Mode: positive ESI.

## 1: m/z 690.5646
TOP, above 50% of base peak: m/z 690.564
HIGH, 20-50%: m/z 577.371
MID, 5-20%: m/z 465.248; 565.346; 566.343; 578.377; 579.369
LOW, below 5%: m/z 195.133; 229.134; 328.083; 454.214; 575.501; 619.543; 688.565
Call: Tentative composition C40H77NNaO6+. Another ion of the same compound would help confirm this. It comes off at 657 s.

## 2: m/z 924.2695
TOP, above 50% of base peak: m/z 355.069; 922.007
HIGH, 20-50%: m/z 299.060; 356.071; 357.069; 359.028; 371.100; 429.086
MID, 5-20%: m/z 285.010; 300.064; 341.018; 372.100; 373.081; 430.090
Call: Reads as siloxane background ion. Estimated probability 0.95. It comes off at 658 s.

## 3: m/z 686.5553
TOP, above 50% of base peak: m/z 223.060 [C11H11O5+]; 239.056 [C11H11O6+]; 241.070 [C11H13O6+]
HIGH, 20-50%: m/z 195.065 [C10H11O4+]; 221.047
MID, 5-20%: m/z 197.084 [C13H11NO+•]; 222.046; 240.057; 242.074; 257.067; 259.080 [C11H15O7+]; 297.141; 313.136; 577.369
Call: Tentative composition C39H76NO8+. This scan alone may not settle the call. Estimated probability 0.82. It comes off at 660 s.

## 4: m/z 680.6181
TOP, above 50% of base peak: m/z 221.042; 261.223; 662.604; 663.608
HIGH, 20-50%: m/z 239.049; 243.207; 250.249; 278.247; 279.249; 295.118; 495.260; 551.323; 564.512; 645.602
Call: Ion C42H82NO5+, likely [M+H]+ of C42H81NO5; structure open. Some main peaks are unassigned, so the spectrum may be mixed. It comes off at 661 s.

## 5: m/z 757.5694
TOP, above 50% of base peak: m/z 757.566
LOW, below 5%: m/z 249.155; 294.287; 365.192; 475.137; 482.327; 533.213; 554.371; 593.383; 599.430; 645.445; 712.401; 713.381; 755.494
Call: Tentative composition C38H82N2O10P+. Another ion of the same compound would help confirm this. It comes off at 661 s.

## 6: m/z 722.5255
TOP, above 50% of base peak: m/z 579.362; 705.499 [C45H70O4P+]
HIGH, 20-50%: m/z 580.362; 706.511 [C45H71O4P+•]; 720.614
MID, 5-20%: m/z 191.146; 243.113 [C12H20O3P+]; 386.275; 453.229; 565.350; 581.357; 608.413; 707.500 [C44H70NO4P+•]
LOW, below 5%: m/z 454.232
Call: Tentative composition C45H73NO4P+. Another ion of the same compound would help confirm this. Estimated probability 0.53. It comes off at 663 s.

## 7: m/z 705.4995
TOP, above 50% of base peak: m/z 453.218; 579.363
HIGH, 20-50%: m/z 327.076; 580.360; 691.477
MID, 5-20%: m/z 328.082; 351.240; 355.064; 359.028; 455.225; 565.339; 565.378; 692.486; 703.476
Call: Tentative composition C45H70O4P+. This scan alone may not settle the call. It comes off at 667 s.

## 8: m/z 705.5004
TOP, above 50% of base peak: m/z 453.219 [C27H34O4P+]; 579.360 [C36H52O4P+]; 705.500 [precursor]
HIGH, 20-50%: m/z 327.079; 580.360
MID, 5-20%: m/z 286.145; 355.071; 360.027; 429.094; 454.221; 565.339; 639.491 [C41H68O3P+]; 691.484 [C44H68O4P+]; 703.523
Call: Tentative composition C45H70O4P+. Estimated probability 0.57. It comes off at 668 s.
Ranked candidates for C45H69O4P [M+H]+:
tris(2-nonylphenyl) phosphate, CCCCCCCCCc1ccccc1OP(=O)(Oc1ccccc1CCCCCCCCC)Oc1ccccc1CCCCCCCCC, p=0.18
none of these, p=0.82

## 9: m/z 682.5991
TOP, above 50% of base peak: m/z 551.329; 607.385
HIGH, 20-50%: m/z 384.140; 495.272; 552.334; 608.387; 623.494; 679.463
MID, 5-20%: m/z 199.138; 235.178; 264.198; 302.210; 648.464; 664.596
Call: Tentative composition C41H80NO6+. This scan alone may not settle the call. Some main peaks are unassigned, so the spectrum may be mixed. It comes off at 679 s.

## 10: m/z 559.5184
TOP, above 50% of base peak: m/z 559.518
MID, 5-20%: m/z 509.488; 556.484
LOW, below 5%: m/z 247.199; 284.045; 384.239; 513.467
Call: Tentative composition C34H68N2NaO2+. Another ion of the same compound would help confirm this. It comes off at 680 s.

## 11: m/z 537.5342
TOP, above 50% of base peak: m/z 282.279 [C18H36NO+]
HIGH, 20-50%: m/z 299.310
MID, 5-20%: m/z 211.054; 271.278; 280.336; 283.307; 288.111; 310.305; 320.929; 372.360; 384.129; 485.431; 493.224; 535.434
Call: Ion C34H69N2O2+, likely [M+H]+ of C34H68N2O2; structure open. Estimated probability 0.72. It comes off at 689 s.
Ranked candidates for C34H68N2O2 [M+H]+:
N-[2-(hexadecanoylamino)ethyl]hexadecanamide, CCCCCCCCCCCCCCCC(=O)NCCNC(=O)CCCCCCCCCCCCCCC, p=0.46
2-hexyl-N-[2-(2-hexyldecanoylamino)ethyl]decanamide, CCCCCCCCC(CCCCCC)C(=O)NCCNC(=O)C(CCCCCC)CCCCCCCC, p=0.06
none of these, p=0.48

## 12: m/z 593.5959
TOP, above 50% of base peak: m/z 310.309 [C20H40NO+]
HIGH, 20-50%: m/z 327.333
MID, 5-20%: m/z 206.195; 308.291; 309.327 [C20H41N2+]; 311.310; 332.979; 355.038; 524.452; 533.476; 590.533
LOW, below 5%: m/z 235.237; 555.452; 590.472
Call: Ion C38H77N2O2+, likely [M+H]+ of C38H76N2O2; structure open. This scan alone may not settle the call. Estimated probability 0.74. It comes off at 692 s.
Ranked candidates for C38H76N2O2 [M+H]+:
CCCCCCCCCCCCCCCCCC(=O)NCCNC(=O)CCCCCCCCCCCCCCCCC, p=0.41
CC(C)CCCCCCCCCCCCCCC(=O)NCCNC(=O)CCCCCCCCCCCCCCC(C)C, p=0.07
none of these, p=0.52

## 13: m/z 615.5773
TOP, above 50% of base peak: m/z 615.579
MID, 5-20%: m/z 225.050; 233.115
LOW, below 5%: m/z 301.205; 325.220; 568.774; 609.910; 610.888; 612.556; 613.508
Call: Tentative composition C38H76N2NaO2+. Another ion of the same compound would help confirm this. It comes off at 693 s.

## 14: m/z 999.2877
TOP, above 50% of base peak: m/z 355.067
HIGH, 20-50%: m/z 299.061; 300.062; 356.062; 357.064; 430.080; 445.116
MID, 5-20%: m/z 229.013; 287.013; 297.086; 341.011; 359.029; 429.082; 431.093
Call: Reads as siloxane background ion. This scan alone may not settle the call. Estimated probability 0.93. It comes off at 696 s.

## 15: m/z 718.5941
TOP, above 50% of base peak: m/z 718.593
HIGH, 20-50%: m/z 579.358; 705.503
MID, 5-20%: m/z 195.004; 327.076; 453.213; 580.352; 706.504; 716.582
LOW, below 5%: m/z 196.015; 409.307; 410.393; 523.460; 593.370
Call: Composition C42H81NNaO6+; not identified further. Another ion of the same compound would help confirm this. It comes off at 699 s.

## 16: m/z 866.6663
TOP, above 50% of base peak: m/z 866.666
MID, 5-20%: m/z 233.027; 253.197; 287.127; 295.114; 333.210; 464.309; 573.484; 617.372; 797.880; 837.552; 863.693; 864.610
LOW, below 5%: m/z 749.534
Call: Tentative composition C48H93NNaO10+. Another ion of the same compound would help confirm this. It comes off at 699 s.

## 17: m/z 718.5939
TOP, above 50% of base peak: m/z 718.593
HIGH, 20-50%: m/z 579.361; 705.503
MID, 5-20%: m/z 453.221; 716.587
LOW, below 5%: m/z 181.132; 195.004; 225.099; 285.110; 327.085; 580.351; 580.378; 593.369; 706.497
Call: Composition C42H81NNaO6+; not identified further. Another ion of the same compound would help confirm this. It comes off at 700 s.

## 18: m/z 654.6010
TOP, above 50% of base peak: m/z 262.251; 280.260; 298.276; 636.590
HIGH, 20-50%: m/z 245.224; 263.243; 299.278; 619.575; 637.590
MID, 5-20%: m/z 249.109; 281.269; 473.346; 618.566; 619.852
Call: Composition C40H80NO5+; not identified further. Some main peaks are unassigned, so the spectrum may be mixed. It comes off at 706 s.

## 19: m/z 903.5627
TOP, above 50% of base peak: m/z 355.067 [C16H11N4O6+]; 429.087; 903.564 [precursor]
HIGH, 20-50%: m/z 225.043; 239.097; 299.061; 359.036; 520.240; 606.279; 885.554 [C55H73N4O6+]; 886.558 [C55H74N4O6+•]
MID, 5-20%: m/z 373.089; 415.047; 901.533
Call: Composition C55H75N4O7+; not identified further. This scan alone may not settle the call. Estimated probability 0.98. It comes off at 707 s.

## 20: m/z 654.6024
TOP, above 50% of base peak: m/z 262.253 [C18H32N+]; 280.266; 298.274 [C18H36NO2+]; 636.590 [C40H78NO4+]
HIGH, 20-50%: m/z 245.225 [C18H29+]; 263.236 [C18H31O+]; 356.354; 618.578; 637.592
MID, 5-20%: m/z 221.231; 246.229; 299.277; 452.409 [C28H54NO3+]; 619.581
Call: Ion C40H80NO5+, likely [M+H]+ of C40H79NO5; structure open. This scan alone may not settle the call. Estimated probability 0.73. It comes off at 707 s.

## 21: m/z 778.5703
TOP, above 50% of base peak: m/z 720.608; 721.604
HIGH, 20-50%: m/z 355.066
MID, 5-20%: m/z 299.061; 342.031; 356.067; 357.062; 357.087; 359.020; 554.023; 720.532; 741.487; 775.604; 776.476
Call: Tentative composition C45H81NO7P+. This scan alone may not settle the call. Some main peaks are unassigned, so the spectrum may be mixed. It comes off at 716 s.

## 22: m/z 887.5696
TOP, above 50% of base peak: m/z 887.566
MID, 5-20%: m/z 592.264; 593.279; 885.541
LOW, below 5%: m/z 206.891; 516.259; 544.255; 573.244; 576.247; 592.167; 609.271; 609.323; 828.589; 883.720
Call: Tentative composition C55H75N4O6+. This scan alone may not settle the call. It comes off at 717 s.

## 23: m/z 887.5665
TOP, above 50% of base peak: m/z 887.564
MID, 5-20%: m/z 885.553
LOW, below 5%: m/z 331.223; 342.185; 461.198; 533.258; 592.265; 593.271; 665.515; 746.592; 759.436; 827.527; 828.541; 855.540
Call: Tentative composition C55H75N4O6+. It comes off at 718 s.

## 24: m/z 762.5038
TOP, above 50% of base peak: m/z 621.483 [C39H66NaO4+]; 622.492 [C35H70NNaO4P+]
HIGH, 20-50%: m/z 599.505 [C39H67O4+]; 600.514; 719.461 [C39H69NaO8P+]; 720.478; 762.502 [precursor]
MID, 5-20%: m/z 184.075 [C12H10NO+]; 575.499 [C35H68NaO4+]; 601.516; 715.428; 759.578; 759.621; 760.583
Call: Tentative composition C41H74NNaO8P+. Estimated probability 0.79. It comes off at 726 s.

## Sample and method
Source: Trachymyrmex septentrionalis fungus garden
Mass spectrometer: maXis
Study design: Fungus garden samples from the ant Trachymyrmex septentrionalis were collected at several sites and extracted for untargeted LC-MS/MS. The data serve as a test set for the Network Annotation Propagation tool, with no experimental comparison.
Sample metadata: extract: dichloromethane/methanol; material: fungus garden; method: C18 reversed phase, ESI, maXis Q-TOF
Study: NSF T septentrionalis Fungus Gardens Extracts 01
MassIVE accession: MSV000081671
